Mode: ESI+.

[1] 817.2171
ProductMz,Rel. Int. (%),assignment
287.0541,100,C15H11O6+
207.0647,92,C11H11O4+
369.1171,11,C17H21O9+
175.0385,8,C10H7O3+
351.1066,4,C17H19O8+
449.1064,1,
Annotation: Tentatively COc1cc(C=CC(=O)OCC2OC(Oc3cc(O)c4c(=O)c(OC5OC(CO)C(O)C(O)C5O)c(-c5ccc(O)cc5)oc4c3)C(O)C(O)C2O)cc(OC)c1O or a related isomer (C38H40O20, [M+H]+). It comes off at 7.3 min.
Structure candidates for C38H40O20 [M+H]+, most likely first: COc1cc(C=CC(=O)OCC2OC(Oc3cc(O)c4c(=O)c(OC5OC(CO)C(O)C(O)C5O)c(-c5ccc(O)cc5)oc4c3)C(O)C(O)C2O)cc(OC)c1O: 0.24; COc1cc(C=CC(=O)OCC2OC(Oc3ccc(-c4oc5cc(O)cc(O)c5c(=O)c4OC4OC(CO)C(O)C(O)C4O)cc3)C(O)C(O)C2O)cc(OC)c1O: 0.13; COc1cc(C=CC(=O)OC2C(COC3OC(CO)C(O)C(O)C3O)OC(Oc3cc4c(O)cc(=O)cc-4oc3-c3ccc(O)c(O)c3)C(O)C2O)cc(OC)c1O: 0.10; COc1cc(C=CC(=O)OCC2OC(Oc3c(-c4ccc(O)cc4)oc4cc(OC5OC(CO)C(O)C(O)C5O)cc(O)c4c3=O)C(O)C(O)C2O)cc(OC)c1O: 0.09; COc1cc(C=CC(=O)OC2C(Oc3c(-c4ccc(OC5OC(CO)C(O)C(O)C5O)cc4)oc4cc(O)cc(O)c4c3=O)OC(CO)C(O)C2O)cc(OC)c1O: 0.05; not listed: 0.39

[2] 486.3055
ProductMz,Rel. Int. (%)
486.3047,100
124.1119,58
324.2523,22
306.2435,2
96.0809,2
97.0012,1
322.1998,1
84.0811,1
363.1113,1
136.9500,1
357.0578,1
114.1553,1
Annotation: Mass differences fit C6H10O5 to 324.2523. Fragments with one fitting formula: 124.1119 C8H14N+. Candidate ion formulas, none certain: C25H44NO8+, score 0.78. It comes off at 7.4 min.

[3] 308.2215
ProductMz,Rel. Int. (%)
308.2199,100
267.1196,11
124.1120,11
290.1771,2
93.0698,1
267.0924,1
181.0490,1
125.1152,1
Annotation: Tentative composition C18H30NO3+. Another ion of the same compound would help confirm this. It comes off at 7.9 min.

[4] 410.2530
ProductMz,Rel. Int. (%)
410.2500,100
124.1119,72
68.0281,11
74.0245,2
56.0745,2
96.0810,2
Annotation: Fragments with one fitting formula: 124.1119 C8H14N+. Candidate ion formulas, none certain: C22H36NO6+, score 0.51. It comes off at 8.0 min.

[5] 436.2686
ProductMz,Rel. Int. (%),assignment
436.2689,100,precursor
124.0391,35,C6H6NO2+
210.0834,20,
209.0800,20,C11H13O4+
68.0274,11,
418.1569,8,
181.0494,6,C9H9O4+
149.0592,5,C9H9O2+
124.1121,5,C8H14N+
182.0891,5,
167.0704,4,C9H11O3+
178.0570,4,
81.0701,4,C6H9+
177.0540,4,C10H9O3+
181.0858,4,C10H13O3+
109.1007,4,C8H13+
84.0812,3,C5H10N+
107.0856,3,C8H11+
234.0833,3,
153.0916,3,C9H13O2+
96.9955,3,
150.0630,3,
Annotation: Tentative composition C24H38NO6+. It comes off at 8.2 min.

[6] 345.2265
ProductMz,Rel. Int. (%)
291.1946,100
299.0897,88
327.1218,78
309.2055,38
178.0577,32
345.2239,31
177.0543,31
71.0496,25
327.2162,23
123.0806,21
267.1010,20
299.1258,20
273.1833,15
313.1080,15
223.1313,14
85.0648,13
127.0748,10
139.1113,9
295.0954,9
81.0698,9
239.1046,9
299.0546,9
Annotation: Ion formula C18H33O6+; adduct and structure open. This scan alone may not settle the call. It comes off at 8.7 min.

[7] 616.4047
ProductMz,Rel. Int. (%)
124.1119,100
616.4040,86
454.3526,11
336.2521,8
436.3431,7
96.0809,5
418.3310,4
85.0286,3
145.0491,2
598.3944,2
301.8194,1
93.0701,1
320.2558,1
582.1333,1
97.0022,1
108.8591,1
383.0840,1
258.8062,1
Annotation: Mass differences fit C6H10O5 to 454.3526. Candidate ion formulas, none certain: C32H58NO10+, score 0.90. Top candidate: [M+H]+ of C32H57NO10. If C32H58NO10+: fragments: 454.3526 C26H48NO5+, 418.3310 C26H44NO3+, 336.2521 C20H34NO3+, 124.1119 C8H14N+, 96.0809 C6H10N+. It comes off at 8.7 min.

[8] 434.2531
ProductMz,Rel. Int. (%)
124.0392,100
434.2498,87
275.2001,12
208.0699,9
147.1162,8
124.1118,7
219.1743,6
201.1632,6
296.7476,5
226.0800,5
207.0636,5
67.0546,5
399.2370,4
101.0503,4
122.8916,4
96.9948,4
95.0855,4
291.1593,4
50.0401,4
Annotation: Fragments with one fitting formula: 124.1118 C8H14N+, 124.0392 C6H6NO2+. It comes off at 9.1 min.

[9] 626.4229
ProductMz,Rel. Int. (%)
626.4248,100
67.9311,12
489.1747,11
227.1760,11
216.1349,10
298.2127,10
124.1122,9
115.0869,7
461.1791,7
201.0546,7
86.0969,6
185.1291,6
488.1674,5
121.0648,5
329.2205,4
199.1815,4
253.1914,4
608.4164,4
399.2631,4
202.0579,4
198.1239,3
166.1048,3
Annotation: Fragments with one fitting formula: 124.1122 C8H14N+, 121.0648 C8H9O+, 115.0869 C5H11N2O+. It comes off at 9.2 min.

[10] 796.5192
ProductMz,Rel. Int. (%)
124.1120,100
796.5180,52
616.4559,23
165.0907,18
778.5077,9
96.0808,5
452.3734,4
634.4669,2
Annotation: Mass differences fit C6H12O6 to 616.4559. Fragments with one fitting formula: 165.0907 C10H13O2+, 124.1120 C8H14N+. It comes off at 9.2 min.

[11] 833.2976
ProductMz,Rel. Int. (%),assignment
833.2966,100,precursor
175.0362,47,C8H8NaO3+
453.1510,12,C23H26NaO8+
637.2227,3,
439.1358,3,C22H24NaO8+
440.1401,2,
635.2085,2,
483.1581,2,
420.1110,1,
307.7114,1,
146.1864,1,
168.0441,1,
Annotation: C42H50NaO16+; most likely C42H50O16 as [M+Na]+. No structure assigned. It comes off at 9.6 min.
Structure candidates for C42H50O16 [M+Na]+, most likely first: COc1cc(C(O)C(CO)Oc2c(OC)cc(C3OCC4C(c5cc(OC)c(OC(CO)C(O)c6ccc(O)c(OC)c6)c(OC)c5)OCC34)cc2OC)ccc1O: 0.22; COc1cc(C(O)C(CO)Oc2ccc(C(O)C(CO)Oc3c(OC)cc(C4OCC5C(c6cc(OC)c(O)c(OC)c6)OCC45)cc3OC)cc2OC)ccc1O: 0.06; COc1cc(C(O)C(CO)Oc2c(OC)cc(C(O)C(CO)Oc3c(OC)cc(C4Oc5c(OC)cc(C=CCO)cc5C4CO)cc3OC)cc2OC)ccc1O: 0.05; COc1cc(C(O)C(CO)Oc2c(OC)cc(C3OCC4C(c5cc(OC)c(OC(CO)C(O)c6cccc(O)c6OC)c(OC)c5)OCC34)cc2OC)ccc1O: 0.04; not listed: 0.63

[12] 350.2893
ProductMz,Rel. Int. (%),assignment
124.1122,100,
297.2435,85,
279.2325,65,C18H31O2+ loss of H9NO3
160.1653,43,
Annotation: Tentative composition C18H40NO5+. It comes off at 10.2 min.

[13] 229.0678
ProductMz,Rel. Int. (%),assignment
229.0677,100,precursor
212.0650,44,C14H12S+•
176.1511,10,
95.0857,6,
194.1619,5,
109.1015,4,
83.0858,4,
96.0889,3,
110.1046,3,
81.0703,3,C6H9+
212.1726,2,
97.1012,2,
69.0703,2,
98.1045,2,
84.0891,2,
175.1482,2,
82.0735,2,
134.1043,1,
148.1198,1,
55.0548,1,
152.1516,1,
111.0805,1,
Annotation: Tentative composition C14H13OS+. It comes off at 11.4 min.

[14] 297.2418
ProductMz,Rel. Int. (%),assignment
95.0857,100,C7H11+
279.2313,93,C18H31O2+ loss of H2O
81.0702,86,C6H9+
109.1012,73,C8H13+
297.2412,55,precursor
261.2204,41,C18H29O+ loss of 2 H2O
123.1167,38,C9H15+
67.0547,36,C5H7+
121.1011,29,C9H13+
137.1322,25,C10H17+
83.0857,23,C6H11+
279.1959,23,
179.1426,21,C12H19O+
161.1319,21,C12H17+
135.1165,19,C10H15+
71.0494,19,C4H7O+
97.1014,18,C7H13+
85.0652,18,C5H9O+
243.2103,16,C18H27+ loss of 3 H2O
147.1167,14,C11H15+
69.0703,14,C5H9+
223.1685,13,C14H23O2+ loss of C4H10O
Annotation: A weak lead: FA 18:1;O2, C18H34O4, [M+H-H2O]+. It comes off at 11.6 min.

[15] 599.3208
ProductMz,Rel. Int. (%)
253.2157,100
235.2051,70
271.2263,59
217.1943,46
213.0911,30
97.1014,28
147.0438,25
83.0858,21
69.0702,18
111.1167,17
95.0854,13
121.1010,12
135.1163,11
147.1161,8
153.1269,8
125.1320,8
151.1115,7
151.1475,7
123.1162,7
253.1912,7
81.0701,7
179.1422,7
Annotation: Candidate ion formulas, none certain: C34H47O9+, score 0.86. Top candidate: [M+H]+ of C34H46O9. If C34H47O9+: assigned ions: 271.2263 C16H31O3+, 253.2157 C16H29O2+, 235.2051 C16H27O+, 217.1943 C16H25+, 213.0911 C14H13O2+, 179.1422 C12H19O+, 153.1269 C10H17O+, 151.1475 C11H19+, 151.1115 C10H15O+, 147.1161 C11H15+, 147.0438 C9H7O2+, 135.1163 C10H15+, 125.1320 C9H17+, 123.1162 C9H15+, 121.1010 C9H13+, 111.1167 C8H15+, 97.1014 C7H13+, 95.0854 C7H11+, 83.0858 C6H11+, 81.0701 C6H9+, 69.0702 C5H9+. It comes off at 11.8 min.

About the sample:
Source: Solanum argenteum
Mass spectrometer: Q Exactive Plus
Preparation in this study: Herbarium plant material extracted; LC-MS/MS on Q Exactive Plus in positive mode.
Material: herbarium plant specimen
Method: positive mode, Q Exactive Plus
Project: RFA Herbarium Solanum samples 2018
MassIVE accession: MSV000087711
